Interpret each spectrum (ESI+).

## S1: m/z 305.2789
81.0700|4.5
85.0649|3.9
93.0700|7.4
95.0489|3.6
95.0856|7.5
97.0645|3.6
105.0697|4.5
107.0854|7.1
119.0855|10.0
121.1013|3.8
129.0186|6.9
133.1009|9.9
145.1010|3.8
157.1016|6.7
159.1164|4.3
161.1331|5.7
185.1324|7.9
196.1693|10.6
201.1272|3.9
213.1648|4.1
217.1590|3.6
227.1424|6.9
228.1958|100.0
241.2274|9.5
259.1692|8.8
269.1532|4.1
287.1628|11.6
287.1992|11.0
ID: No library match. No confident formula. By mass alone: 95.0856 C7H11+, 93.0700 C7H9+. RT 518 s.

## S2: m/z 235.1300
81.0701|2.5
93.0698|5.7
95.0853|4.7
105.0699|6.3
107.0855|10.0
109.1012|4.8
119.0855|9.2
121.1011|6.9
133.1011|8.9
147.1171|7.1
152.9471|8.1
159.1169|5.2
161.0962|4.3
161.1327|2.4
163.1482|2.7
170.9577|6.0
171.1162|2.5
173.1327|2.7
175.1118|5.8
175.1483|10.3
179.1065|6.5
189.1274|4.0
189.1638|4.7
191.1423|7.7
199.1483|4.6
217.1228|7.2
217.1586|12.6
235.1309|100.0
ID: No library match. No confident formula. By mass alone: 163.1482 C12H19+, 121.1011 C9H13+, 109.1012 C8H13+, 107.0855 C8H11+, 95.0853 C7H11+, 93.0698 C7H9+, 81.0701 C6H9+. RT 517 s.

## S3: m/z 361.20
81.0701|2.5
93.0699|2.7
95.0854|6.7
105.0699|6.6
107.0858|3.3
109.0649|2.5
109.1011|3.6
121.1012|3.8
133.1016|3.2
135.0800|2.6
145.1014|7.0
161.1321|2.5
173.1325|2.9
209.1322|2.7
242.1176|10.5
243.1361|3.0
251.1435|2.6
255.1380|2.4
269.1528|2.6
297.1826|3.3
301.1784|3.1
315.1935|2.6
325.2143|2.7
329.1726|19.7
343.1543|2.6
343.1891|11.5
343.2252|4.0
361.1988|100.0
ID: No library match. No confident formula. By mass alone: 173.1325 C13H17+, 161.1321 C12H17+, 145.1014 C11H13+, 133.1016 C10H13+, 121.1012 C9H13+, 109.1011 C8H13+, 109.0649 C7H9O+, 107.0858 C8H11+, 105.0699 C8H9+, 95.0854 C7H11+, 93.0699 C7H9+, 81.0701 C6H9+. RT 500 s.

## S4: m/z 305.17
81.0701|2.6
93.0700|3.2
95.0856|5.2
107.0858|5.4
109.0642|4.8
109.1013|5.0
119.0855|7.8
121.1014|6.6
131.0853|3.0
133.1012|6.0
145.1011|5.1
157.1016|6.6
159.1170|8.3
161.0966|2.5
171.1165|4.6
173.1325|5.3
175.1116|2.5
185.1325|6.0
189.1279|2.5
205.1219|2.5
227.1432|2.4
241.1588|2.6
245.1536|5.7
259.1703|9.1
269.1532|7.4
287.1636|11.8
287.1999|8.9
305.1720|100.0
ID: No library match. No confident formula. By mass alone: 173.1325 C13H17+, 159.1170 C12H15+, 157.1016 C12H13+, 145.1011 C11H13+, 133.1012 C10H13+, 121.1014 C9H13+, 119.0855 C9H11+, 109.1013 C8H13+, 107.0858 C8H11+, 95.0856 C7H11+, 93.0700 C7H9+, 81.0701 C6H9+. RT 505 s.

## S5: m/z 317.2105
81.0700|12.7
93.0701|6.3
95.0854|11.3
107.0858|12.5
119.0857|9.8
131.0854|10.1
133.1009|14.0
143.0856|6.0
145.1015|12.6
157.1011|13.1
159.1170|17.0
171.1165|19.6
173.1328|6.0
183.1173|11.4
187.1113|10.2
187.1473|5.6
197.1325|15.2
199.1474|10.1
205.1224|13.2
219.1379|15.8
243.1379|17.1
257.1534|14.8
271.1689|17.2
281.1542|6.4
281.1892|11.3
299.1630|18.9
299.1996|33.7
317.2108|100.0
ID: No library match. No confident formula. By mass alone: 173.1328 C13H17+, 171.1165 C13H15+, 159.1170 C12H15+, 157.1011 C12H13+, 145.1015 C11H13+, 143.0856 C11H11+, 133.1009 C10H13+, 131.0854 C10H11+, 119.0857 C9H11+, 107.0858 C8H11+, 95.0854 C7H11+, 93.0701 C7H9+, 81.0700 C6H9+. RT 487 s.

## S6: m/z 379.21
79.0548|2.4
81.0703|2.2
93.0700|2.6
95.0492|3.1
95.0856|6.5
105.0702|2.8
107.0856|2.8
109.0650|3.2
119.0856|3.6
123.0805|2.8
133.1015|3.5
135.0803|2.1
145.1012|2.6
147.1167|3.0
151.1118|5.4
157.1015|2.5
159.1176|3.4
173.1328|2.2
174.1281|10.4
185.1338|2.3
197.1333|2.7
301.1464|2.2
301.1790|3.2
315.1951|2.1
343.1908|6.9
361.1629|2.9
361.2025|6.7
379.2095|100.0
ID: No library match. No confident formula. By mass alone: 174.1281 C12H16N+, 173.1328 C13H17+, 157.1015 C12H13+, 151.1118 C10H15O+, 147.1167 C11H15+, 145.1012 C11H13+, 135.0803 C9H11O+, 133.1015 C10H13+, 123.0805 C8H11O+, 119.0856 C9H11+, 109.0650 C7H9O+, 107.0856 C8H11+, 105.0702 C8H9+, 95.0856 C7H11+, 95.0492 C6H7O+, 93.0700 C7H9+, 81.0703 C6H9+, 79.0548 C6H7+. RT 510 s.

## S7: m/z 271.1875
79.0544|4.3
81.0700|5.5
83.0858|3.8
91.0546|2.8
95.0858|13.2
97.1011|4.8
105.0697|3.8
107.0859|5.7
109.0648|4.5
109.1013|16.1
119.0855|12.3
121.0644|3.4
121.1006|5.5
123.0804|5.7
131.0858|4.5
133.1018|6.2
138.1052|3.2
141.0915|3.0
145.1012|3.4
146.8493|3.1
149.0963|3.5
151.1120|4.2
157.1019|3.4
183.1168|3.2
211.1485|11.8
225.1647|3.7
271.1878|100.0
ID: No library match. No confident formula. RT 487 s.

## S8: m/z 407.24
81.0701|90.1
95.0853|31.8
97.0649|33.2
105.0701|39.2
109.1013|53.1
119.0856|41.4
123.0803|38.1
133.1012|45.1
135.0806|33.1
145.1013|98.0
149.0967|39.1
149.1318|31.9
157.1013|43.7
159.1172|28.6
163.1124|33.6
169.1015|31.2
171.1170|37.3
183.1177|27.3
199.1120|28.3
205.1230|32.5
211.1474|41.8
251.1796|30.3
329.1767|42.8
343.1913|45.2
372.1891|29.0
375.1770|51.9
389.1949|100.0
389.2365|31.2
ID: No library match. No confident formula. By mass alone: 171.1170 C13H15+, 169.1015 C13H13+, 163.1124 C11H15O+, 159.1172 C12H15+, 157.1013 C12H13+, 149.0967 C10H13O+, 145.1013 C11H13+, 135.0806 C9H11O+, 133.1012 C10H13+, 123.0803 C8H11O+, 119.0856 C9H11+, 109.1013 C8H13+, 105.0701 C8H9+, 97.0649 C6H9O+, 95.0853 C7H11+, 81.0701 C6H9+. RT 491 s.

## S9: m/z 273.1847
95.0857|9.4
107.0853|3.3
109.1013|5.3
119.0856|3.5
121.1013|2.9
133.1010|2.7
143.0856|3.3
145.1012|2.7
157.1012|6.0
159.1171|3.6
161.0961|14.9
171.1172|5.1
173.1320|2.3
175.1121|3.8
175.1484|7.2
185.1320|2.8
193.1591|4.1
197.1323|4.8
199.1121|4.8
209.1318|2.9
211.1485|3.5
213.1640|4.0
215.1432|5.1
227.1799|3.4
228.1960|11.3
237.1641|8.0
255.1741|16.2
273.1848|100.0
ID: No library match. No confident formula. By mass alone: 173.1320 C13H17+, 171.1172 C13H15+, 159.1171 C12H15+, 157.1012 C12H13+, 145.1012 C11H13+, 143.0856 C11H11+, 133.1010 C10H13+, 121.1013 C9H13+, 119.0856 C9H11+, 109.1013 C8H13+, 107.0853 C8H11+, 95.0857 C7H11+. RT 495 s.

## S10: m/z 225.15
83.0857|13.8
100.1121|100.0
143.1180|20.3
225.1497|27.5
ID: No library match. No confident formula. By mass alone: 83.0857 C6H11+. RT 511 s.

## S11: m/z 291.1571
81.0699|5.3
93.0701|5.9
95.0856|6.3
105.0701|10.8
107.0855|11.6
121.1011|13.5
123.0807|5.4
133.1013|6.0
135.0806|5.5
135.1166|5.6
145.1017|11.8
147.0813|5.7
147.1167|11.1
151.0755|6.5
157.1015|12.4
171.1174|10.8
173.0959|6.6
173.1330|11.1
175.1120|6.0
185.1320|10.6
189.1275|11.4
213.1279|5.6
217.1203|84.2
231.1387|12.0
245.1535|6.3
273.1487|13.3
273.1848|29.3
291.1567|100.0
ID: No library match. No confident formula. By mass alone: 147.1167 C11H15+, 135.1166 C10H15+, 135.0806 C9H11O+, 133.1013 C10H13+, 123.0807 C8H11O+, 121.1011 C9H13+, 107.0855 C8H11+, 105.0701 C8H9+, 95.0856 C7H11+, 93.0701 C7H9+, 81.0699 C6H9+. RT 507 s.

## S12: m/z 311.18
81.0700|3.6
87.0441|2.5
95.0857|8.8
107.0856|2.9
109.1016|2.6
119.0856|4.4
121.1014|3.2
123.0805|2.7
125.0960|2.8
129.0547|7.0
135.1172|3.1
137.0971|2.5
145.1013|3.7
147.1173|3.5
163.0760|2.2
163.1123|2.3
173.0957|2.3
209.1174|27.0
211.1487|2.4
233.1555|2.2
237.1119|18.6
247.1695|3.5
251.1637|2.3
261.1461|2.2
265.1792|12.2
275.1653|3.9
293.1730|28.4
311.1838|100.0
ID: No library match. No confident formula. By mass alone: 163.1123 C11H15O+, 147.1173 C11H15+, 145.1013 C11H13+, 135.1172 C10H15+, 125.0960 C8H13O+, 123.0805 C8H11O+, 121.1014 C9H13+, 119.0856 C9H11+, 109.1016 C8H13+, 107.0856 C8H11+, 95.0857 C7H11+, 87.0441 C4H7O2+, 81.0700 C6H9+. RT 513 s.

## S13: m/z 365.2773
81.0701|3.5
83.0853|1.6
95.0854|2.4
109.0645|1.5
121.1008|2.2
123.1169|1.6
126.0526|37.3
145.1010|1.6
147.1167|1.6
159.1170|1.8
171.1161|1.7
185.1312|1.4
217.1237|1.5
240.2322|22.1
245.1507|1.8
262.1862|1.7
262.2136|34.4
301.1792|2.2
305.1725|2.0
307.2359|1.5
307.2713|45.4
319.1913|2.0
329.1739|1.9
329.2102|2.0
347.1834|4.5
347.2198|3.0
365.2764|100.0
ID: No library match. No confident formula. By mass alone: 95.0854 C7H11+, 81.0701 C6H9+. RT 515 s.

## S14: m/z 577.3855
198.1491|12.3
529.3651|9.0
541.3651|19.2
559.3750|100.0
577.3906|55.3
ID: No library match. No confident formula. RT 485 s.

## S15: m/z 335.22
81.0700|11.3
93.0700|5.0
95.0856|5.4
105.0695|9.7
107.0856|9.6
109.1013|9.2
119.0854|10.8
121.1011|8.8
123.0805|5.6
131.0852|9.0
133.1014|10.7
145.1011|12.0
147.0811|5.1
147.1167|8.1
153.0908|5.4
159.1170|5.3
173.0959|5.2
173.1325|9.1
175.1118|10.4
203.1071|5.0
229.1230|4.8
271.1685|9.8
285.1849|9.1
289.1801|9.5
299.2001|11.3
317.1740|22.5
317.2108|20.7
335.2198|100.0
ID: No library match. No confident formula. By mass alone: 173.1325 C13H17+, 159.1170 C12H15+, 147.1167 C11H15+, 145.1011 C11H13+, 133.1014 C10H13+, 131.0852 C10H11+, 123.0805 C8H11O+, 121.1011 C9H13+, 119.0854 C9H11+, 109.1013 C8H13+, 107.0856 C8H11+, 105.0695 C8H9+, 95.0856 C7H11+, 93.0700 C7H9+, 81.0700 C6H9+. RT 505 s.

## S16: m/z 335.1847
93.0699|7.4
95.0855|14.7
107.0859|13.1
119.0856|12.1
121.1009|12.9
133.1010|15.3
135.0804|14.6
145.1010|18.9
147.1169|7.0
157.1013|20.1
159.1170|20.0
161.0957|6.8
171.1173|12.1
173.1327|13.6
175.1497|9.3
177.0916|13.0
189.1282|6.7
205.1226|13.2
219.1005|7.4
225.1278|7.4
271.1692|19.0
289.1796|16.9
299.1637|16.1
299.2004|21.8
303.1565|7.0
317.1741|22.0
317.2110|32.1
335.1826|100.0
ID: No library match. No confident formula. By mass alone: 173.1327 C13H17+, 171.1173 C13H15+, 159.1170 C12H15+, 157.1013 C12H13+, 147.1169 C11H15+, 145.1010 C11H13+, 135.0804 C9H11O+, 133.1010 C10H13+, 121.1009 C9H13+, 119.0856 C9H11+, 107.0859 C8H11+, 95.0855 C7H11+, 93.0699 C7H9+. RT 501 s.

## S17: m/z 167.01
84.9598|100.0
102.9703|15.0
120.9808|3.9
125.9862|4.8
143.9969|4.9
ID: Likely calcium adduct ion: CaC3H8N2O2Na+. RT 506 s.

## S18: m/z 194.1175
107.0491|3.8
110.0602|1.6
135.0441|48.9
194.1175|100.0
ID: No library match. No confident formula. By mass alone: 107.0491 C7H7O+. RT 496 s.

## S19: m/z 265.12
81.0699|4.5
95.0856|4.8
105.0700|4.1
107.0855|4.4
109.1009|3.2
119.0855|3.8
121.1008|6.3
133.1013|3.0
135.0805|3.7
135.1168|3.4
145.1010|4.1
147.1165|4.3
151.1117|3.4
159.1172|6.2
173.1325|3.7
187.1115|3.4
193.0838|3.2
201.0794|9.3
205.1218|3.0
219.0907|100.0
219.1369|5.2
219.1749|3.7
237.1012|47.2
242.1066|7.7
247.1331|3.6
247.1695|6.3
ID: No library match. No confident formula. By mass alone: 159.1172 C12H15+, 121.1008 C9H13+. RT 499 s.

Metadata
Source given for the study: environmental samples
Mass spectrometer: Q Exactive
Setting: coral reef
Extract: PPL solid phase extraction
Material: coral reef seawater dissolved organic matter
Title: Coral Reef DOM - HRAMP
Tags: Coral reef, DOM, Dissolved Organic Matter, Environmental Metabolomics
